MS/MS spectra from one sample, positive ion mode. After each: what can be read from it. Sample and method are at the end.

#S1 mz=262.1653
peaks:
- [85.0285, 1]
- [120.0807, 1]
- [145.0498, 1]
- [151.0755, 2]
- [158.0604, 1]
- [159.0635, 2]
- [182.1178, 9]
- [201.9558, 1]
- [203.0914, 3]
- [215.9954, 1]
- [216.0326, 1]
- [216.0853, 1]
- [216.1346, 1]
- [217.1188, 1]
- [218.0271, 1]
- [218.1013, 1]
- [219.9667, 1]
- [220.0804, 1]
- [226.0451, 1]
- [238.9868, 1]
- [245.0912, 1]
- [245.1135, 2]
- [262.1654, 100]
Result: Mass differences fit C3H9N to 203.0914. Low-mass fragments fit 145.0498 C6H9O4+, 85.0285 C4H5O2+. Tentative formulas, best first: C12H24NO5+ (score 0.31, explains 41%). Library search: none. Energy setting: 10.

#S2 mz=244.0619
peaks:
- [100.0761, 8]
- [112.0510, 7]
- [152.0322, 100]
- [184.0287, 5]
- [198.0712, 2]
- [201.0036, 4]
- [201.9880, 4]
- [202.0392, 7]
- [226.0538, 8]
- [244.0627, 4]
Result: Low-mass fragments fit 112.0510 C4H6N3O+. Tentative formulas, best first: C8H15NNaO4S+ (score 0.10, explains 43%). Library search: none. Energy setting: 20.

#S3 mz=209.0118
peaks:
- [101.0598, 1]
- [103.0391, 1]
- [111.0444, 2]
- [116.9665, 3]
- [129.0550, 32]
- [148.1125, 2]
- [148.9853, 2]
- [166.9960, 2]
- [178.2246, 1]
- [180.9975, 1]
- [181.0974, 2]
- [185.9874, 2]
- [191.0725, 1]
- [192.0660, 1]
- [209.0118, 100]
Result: Mass differences fit SO3 to 129.0550. Low-mass fragments fit 129.0550 C6H9O3+. Tentative formulas, best first: C6H9O6S+ (score 0.31, explains 39%). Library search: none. Energy setting: 10.

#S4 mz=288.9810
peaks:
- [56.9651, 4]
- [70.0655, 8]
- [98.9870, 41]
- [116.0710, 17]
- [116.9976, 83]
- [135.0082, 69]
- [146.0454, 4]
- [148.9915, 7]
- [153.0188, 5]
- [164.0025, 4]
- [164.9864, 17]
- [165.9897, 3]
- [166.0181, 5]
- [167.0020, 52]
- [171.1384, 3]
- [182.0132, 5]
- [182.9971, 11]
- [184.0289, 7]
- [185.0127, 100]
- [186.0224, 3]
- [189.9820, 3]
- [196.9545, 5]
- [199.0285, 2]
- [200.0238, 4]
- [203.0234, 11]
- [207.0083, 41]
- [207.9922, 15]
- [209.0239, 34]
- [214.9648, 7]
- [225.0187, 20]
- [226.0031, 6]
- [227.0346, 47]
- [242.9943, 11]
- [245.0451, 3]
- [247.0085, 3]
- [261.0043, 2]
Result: Mass differences fit SO3 to 209.0239. Low-mass fragments fit 70.0655 C4H8N+. No formula scored well. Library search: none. Energy setting: 30.

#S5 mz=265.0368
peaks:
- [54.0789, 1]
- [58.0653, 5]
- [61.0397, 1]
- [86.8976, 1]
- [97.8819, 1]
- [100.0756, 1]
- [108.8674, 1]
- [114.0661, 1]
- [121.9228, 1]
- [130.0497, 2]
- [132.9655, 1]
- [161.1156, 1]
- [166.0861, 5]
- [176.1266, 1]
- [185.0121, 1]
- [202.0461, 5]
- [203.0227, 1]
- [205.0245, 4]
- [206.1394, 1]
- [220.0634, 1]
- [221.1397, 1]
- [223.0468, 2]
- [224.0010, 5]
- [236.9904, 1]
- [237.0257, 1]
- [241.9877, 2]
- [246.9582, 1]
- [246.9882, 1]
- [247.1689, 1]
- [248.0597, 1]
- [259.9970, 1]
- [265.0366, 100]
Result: Low-mass fragments fit 114.0661 C4H8N3O+, 58.0653 C3H8N+. No formula scored well. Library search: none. Energy setting: 10.

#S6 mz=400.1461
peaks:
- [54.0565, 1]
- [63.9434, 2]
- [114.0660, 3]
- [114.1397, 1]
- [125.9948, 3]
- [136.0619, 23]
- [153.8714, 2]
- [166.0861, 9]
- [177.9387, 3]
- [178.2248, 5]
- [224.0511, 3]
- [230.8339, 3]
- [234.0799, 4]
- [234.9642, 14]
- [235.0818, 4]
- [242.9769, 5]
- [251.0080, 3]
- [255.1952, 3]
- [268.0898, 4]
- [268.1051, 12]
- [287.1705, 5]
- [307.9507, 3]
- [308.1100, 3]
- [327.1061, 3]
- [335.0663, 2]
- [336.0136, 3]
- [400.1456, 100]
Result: C15H22N5O8+; most likely C15H21N5O8 as [M+H]+. No structure assigned. This scan alone may not settle the call. (p = 0.91). Energy setting: 10.
Structure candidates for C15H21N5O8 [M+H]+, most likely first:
  Nc1ncnc2c1ncn2C1OC(COC2OC(CO)C(O)C2O)C(O)C1O, p=31%
  Nc1ncnc2c1ncn2C1OC(CO)C(OC2OC(CO)C(O)C2O)C1O, p=16%
  Nc1ncnc2c1ncn2C1OC(CO)C(O)C1OC1OC(CO)C(O)C1O, p=9%
  Nc1ncnc2c1ncn2C1OC(COC2OCC(O)C(O)C2O)C(O)C1O, p=4%
  OCC1OC(Nc2ncnc3c2ncn3C2OC(CO)C(O)C2O)C(O)C1O, p=3%
  not listed, p=37%

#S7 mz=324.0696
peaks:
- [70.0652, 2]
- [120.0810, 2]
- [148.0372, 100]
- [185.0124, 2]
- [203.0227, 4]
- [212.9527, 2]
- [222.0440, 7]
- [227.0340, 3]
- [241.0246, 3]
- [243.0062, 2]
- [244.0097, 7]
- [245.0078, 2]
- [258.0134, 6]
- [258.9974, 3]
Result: Mass differences fit C6H8O6 to 148.0372. Tentative composition C12H15NNaO8+. This ion alone may not settle the call. (p = 0.84). Energy setting: 30.

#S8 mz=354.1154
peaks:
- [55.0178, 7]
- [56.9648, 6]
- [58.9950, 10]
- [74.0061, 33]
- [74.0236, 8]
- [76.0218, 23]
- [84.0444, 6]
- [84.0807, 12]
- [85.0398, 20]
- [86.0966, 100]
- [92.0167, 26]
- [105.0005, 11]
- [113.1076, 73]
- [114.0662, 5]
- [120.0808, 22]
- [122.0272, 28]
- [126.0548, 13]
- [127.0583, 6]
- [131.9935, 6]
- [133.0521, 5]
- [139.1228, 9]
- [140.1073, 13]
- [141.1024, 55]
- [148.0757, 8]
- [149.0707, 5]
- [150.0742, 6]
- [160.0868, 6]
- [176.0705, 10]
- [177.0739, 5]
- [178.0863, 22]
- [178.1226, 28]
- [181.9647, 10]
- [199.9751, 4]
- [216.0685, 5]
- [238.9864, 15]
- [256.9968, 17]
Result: Low-mass fragments fit 141.1024 C7H13N2O+, 113.1076 C6H13N2+, 86.0966 C5H12N+. Tentative formulas, best first: C15H21ClN5OS+ (score 0.09, explains 71%). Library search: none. Energy setting: 60.

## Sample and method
Study organism: Homo sapiens
Data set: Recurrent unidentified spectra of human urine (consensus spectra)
